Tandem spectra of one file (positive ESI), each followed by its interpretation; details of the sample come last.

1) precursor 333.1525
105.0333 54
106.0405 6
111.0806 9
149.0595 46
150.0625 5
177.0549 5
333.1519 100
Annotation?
Low-mass fragments fit 111.0806 C7H11O+. Candidate ion formulas, none certain: C13H26NaO8+ 0.46; C19H25O3S+ 0.41. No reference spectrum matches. Eluted at 113 s.

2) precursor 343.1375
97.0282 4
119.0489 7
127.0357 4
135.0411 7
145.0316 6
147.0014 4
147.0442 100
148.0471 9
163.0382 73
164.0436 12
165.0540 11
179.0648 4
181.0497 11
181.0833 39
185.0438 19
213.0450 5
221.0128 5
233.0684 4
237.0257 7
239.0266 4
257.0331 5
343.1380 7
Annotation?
Ion C14H24NaO8+, likely [M+Na]+ of C14H24O8; structure open. This scan alone may not settle the call. Confidence 0.90. Eluted at 122 s.
Peak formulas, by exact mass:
- 97.0282 C5H5O2+
- 119.0489 C8H7O+
- 135.0411 C6H8NaO2+
- 147.0442 C9H7O2+
- 163.0382 C9H7O3+
- 165.0540 C9H9O3+
- 181.0497 C9H9O4+
- 181.0833 C8H14NaO3+
- 185.0438 C8H9O5+
- 343.1380 C14H24NaO8+ (precursor)

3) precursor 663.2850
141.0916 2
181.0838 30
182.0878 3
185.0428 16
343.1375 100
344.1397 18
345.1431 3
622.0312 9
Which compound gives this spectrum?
Formula: undetermined. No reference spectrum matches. Eluted at 124 s.

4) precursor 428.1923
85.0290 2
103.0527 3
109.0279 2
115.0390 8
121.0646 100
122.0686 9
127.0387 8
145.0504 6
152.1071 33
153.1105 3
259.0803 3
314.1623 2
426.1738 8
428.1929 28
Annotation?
Low-mass fragments fit 152.1071 C9H14NO+, 127.0387 C6H7O3+, 121.0646 C8H9O+, 115.0390 C5H7O3+. Formula: undetermined. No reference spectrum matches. Eluted at 134 s.

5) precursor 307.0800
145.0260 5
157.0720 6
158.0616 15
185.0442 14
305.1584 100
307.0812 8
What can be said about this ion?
Best ion formula, uncertain: C13H16NaO7+. This ion alone may not settle the call. Some main peaks are unassigned, so the spectrum may be mixed. Eluted at 135 s.

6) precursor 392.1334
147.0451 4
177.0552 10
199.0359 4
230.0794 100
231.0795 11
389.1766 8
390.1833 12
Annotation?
Best ion formula, uncertain: C17H23NNaO8+. Confidence 0.53. Eluted at 142 s.
Peak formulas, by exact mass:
- 177.0552 C10H9O3+
- 199.0359 C10H8NaO3+
- 230.0794 C11H13NNaO3+

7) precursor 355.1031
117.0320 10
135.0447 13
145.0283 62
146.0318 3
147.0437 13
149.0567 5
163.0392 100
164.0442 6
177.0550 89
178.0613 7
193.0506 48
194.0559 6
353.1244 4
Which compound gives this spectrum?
Likely Chlorogenic Acid, O=C(C=Cc1ccc(O)c(O)c1)OC1CC(O)(C(=O)O)CC(O)C1O or a close isomer (C16H18O9, [M+H]+). Confidence 0.73. Eluted at 144 s.
Candidates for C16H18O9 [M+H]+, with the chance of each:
- Chlorogenic Acid, O=C(C=Cc1ccc(O)c(O)c1)OC1CC(O)(C(=O)O)CC(O)C1O (0.38)
- Cryptochlorogenic acid, O=C(C=Cc1ccc(O)c(O)c1)OC1C(O)CC(O)(C(=O)O)CC1O (0.03)
- 1-Caffeoylquinic acid, O=C(C=Cc1ccc(O)c(O)c1)OC1(C(=O)O)CC(O)C(O)C(O)C1 (0.03)
- none of these (0.56)
Peak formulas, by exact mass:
- 135.0447 C8H7O2+
- 145.0283 C9H5O2+
- 147.0437 C9H7O2+
- 163.0392 C9H7O3+
- 177.0550 C10H9O3+

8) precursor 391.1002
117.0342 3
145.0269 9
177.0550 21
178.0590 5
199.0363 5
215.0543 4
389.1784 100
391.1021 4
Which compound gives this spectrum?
Best ion formula, uncertain: C17H20NaO9+. Some main peaks are unassigned, so the spectrum may be mixed. Eluted at 147 s.

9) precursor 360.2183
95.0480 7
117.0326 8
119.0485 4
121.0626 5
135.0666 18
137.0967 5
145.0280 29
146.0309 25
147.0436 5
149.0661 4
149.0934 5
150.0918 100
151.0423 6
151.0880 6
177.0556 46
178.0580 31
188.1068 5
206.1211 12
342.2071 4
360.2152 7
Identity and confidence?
Best ion formula, uncertain: C21H30NO4+. Eluted at 148 s.

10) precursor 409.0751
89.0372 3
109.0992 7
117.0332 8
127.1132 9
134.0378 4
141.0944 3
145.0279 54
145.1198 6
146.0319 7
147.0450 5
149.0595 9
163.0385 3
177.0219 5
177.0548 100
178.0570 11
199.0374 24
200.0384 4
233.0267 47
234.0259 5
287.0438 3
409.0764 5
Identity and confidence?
Tentatively O-Feruloylgalactaric acid, COc1cc(C=CC(=O)OC(C(=O)O)C(O)C(O)C(O)C(=O)O)ccc1O (C16H18O11, [M+Na]+). Class: Organooxygen compounds. Confidence 0.56. Eluted at 161 s.
Candidates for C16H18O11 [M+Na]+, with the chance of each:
- O-Feruloylgalactaric acid, COc1cc(C=CC(=O)OC(C(=O)O)C(O)C(O)C(O)C(=O)O)ccc1O (0.56)
- none of these (0.44)
Peak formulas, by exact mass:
- 117.0332 C8H5O+
- 145.0279 C9H5O2+
- 147.0450 C9H7O2+
- 149.0595 C9H9O2+
- 177.0548 C10H9O3+
- 199.0374 C10H8NaO3+
- 233.0267 C6H10NaO8+
- 409.0764 C16H18NaO11+ (precursor)

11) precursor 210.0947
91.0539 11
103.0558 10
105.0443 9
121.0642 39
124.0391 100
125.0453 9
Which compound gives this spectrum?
Low-mass fragments fit 91.0539 C7H7+. Formula: undetermined. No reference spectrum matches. Eluted at 163 s.

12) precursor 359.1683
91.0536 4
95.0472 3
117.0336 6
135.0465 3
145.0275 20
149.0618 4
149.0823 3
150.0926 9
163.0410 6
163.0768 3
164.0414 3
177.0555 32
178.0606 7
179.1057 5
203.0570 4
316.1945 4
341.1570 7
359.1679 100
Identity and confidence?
Losses from the precursor: H2O to 341.1570. Low-mass fragments fit 149.0823 C7H9N4+, 91.0536 C7H7+. Formula: undetermined. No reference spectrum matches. Eluted at 165 s.

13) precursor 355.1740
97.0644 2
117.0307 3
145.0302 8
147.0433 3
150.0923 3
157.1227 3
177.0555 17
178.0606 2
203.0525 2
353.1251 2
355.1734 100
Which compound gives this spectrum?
Best ion formula, uncertain: C16H28NaO7+. This ion alone may not settle the call. Confidence 0.81. Eluted at 165 s.
Peak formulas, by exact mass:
- 97.0644 C6H9O+
- 117.0307 C6H6NaO+
- 147.0433 C9H7O2+
- 157.1227 C9H17O2+
- 177.0555 C10H9O3+
- 203.0525 C6H12NaO6+
- 355.1734 C16H28NaO7+ (precursor)

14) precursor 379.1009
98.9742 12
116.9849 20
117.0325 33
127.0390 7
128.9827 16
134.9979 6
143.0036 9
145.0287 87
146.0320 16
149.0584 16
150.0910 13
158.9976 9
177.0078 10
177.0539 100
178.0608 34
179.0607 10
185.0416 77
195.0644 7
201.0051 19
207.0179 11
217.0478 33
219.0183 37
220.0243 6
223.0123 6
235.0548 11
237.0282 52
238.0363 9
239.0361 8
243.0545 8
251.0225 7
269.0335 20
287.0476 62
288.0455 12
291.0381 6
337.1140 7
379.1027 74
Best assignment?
Losses from the precursor: C6H10O5 to 217.0478. Low-mass fragments fit 150.0910 C9H12NO+, 127.0390 C6H7O3+. Formula: undetermined. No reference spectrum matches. Eluted at 177 s.

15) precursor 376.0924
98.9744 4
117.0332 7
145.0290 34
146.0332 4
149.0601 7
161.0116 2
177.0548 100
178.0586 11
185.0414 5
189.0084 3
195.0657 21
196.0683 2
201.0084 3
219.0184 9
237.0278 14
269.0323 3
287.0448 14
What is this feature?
Formula: undetermined. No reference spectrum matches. Eluted at 177 s.

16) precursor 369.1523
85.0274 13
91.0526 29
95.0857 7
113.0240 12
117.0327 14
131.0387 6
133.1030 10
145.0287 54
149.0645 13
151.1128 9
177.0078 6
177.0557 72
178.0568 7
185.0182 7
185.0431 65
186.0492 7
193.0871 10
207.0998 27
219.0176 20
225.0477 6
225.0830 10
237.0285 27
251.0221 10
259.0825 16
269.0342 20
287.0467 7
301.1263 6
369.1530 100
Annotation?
Best ion formula, uncertain: C16H26NaO8+. Eluted at 184 s.

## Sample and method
Source given for the study: food metagenome
MS platform: maXis
Method: dilution 1x
Extract: ethanol
Study: GFOP - Food - Plate16 fruit/veg
